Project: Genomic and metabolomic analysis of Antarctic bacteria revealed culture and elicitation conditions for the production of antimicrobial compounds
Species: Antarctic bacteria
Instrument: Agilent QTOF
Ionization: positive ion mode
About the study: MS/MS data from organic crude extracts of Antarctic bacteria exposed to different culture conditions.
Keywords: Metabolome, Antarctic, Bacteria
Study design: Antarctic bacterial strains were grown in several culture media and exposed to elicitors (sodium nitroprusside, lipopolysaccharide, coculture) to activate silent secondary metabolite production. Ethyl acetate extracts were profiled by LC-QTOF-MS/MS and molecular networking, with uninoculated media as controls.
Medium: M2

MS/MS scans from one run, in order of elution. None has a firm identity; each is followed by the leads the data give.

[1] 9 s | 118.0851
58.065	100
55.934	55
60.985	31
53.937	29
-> Neutral losses: C2H4O2 to 58.065. Best ion formula, uncertain: C5H12NO2+. Much of the strong signal is not assigned to this ion.

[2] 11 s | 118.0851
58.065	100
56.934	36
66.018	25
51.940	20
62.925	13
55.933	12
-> Neutral losses: C2H4O2 to 58.065. Best ion formula, uncertain: C5H12NO2+. Much of the strong signal is not assigned to this ion.

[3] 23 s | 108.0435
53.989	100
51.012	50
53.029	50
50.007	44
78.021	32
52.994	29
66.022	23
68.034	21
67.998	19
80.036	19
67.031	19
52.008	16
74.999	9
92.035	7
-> Composition C6H6NO+; not identified further. This scan alone may not settle the call. Much of the strong signal is not assigned to this ion.

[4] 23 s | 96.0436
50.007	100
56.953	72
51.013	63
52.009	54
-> Best ion formula, uncertain: C5H6NO+. This scan alone may not settle the call. Much of the strong signal is not assigned to this ion.

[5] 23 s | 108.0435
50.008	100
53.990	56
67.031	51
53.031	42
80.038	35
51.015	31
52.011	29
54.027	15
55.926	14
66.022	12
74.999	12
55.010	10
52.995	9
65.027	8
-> Best ion formula, uncertain: C6H6NO+. This scan alone may not settle the call. Much of the strong signal is not assigned to this ion.

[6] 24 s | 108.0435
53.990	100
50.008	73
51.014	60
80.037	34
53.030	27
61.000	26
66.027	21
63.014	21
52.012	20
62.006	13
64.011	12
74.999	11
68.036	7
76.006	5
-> Best ion formula, uncertain: C6H6NO+. This scan alone may not settle the call. Much of the strong signal is not assigned to this ion.

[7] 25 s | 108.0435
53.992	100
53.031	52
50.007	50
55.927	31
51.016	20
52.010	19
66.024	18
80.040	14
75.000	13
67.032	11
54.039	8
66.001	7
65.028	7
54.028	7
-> Composition C6H6NO+; not identified further. This scan alone may not settle the call. Much of the strong signal is not assigned to this ion.

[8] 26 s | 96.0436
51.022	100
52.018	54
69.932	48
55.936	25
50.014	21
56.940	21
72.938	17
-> Neutral losses: CH3NO to 51.022. Fragments: 52.018 C3H2N+, 51.022 C4H3+. Likely formula C5H5NO ([M+H]+, ion C5H6NO+).
Candidates for C5H5NO [M+H]+, with the chance of each: 2-Pyridone, O=c1cccc[nH]1: 0.19; pyran-4-imine, N=c1ccocc1: 0.03; other: 0.78

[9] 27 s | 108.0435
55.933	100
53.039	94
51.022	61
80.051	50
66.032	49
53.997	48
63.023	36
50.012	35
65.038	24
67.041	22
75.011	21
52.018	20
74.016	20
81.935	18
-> Neutral losses: C2H2O to 66.032, HNCO to 65.038, CH3NO to 63.023. Assigned ions: 66.032 C4H4N+, 65.038 C5H5+, 63.023 C5H3+, 53.997 C2NO+, 53.039 C4H5+, 51.022 C4H3+. Likely formula C6H5NO ([M+H]+, ion C6H6NO+).

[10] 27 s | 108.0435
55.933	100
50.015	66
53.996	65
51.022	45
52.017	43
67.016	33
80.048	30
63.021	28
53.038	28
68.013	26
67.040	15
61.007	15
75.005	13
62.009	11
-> Neutral losses: CO to 80.048, CH3NO to 63.021. Peaks explained: 53.996 C2NO+, 52.017 C3H2N+, 51.022 C4H3+. Composition C6H6NO+; not identified further.

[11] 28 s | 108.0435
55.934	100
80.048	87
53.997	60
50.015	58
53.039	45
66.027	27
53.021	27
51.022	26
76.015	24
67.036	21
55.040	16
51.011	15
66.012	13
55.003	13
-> Neutral losses: CO to 80.048. Main product ions: 80.048 C5H6N+, 53.997 C2NO+, 53.039 C4H5+, 51.022 C4H3+. Likely formula C6H5NO ([M+H]+, ion C6H6NO+).

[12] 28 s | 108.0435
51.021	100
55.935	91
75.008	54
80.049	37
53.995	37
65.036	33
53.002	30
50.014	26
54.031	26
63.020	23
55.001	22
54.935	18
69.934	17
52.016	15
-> Neutral losses: CO to 80.049. Composition C6H6NO+; not identified further. This scan alone may not settle the call. Much of the strong signal is not assigned to this ion.

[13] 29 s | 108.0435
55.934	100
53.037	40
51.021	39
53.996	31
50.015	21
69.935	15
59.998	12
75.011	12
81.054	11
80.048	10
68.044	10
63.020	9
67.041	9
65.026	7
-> Neutral losses: CO to 80.048. Composition C6H6NO+; not identified further. This scan alone may not settle the call. Much of the strong signal is not assigned to this ion.

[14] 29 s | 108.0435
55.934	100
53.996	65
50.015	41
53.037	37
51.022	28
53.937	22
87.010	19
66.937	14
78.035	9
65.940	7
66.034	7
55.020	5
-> Main product ions: 78.035 C5H4N+, 66.034 C4H4N+, 53.996 C2NO+, 51.022 C4H3+. Likely formula C6H5NO ([M+H]+, ion C6H6NO+). Much of the strong signal is not assigned to this ion.

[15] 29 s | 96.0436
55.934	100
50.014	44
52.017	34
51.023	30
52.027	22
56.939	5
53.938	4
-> Neutral losses: CH3NO to 51.023. Main product ions: 52.017 C3H2N+, 51.023 C4H3+. Best ion formula, uncertain: C5H6NO+. Much of the strong signal is not assigned to this ion.
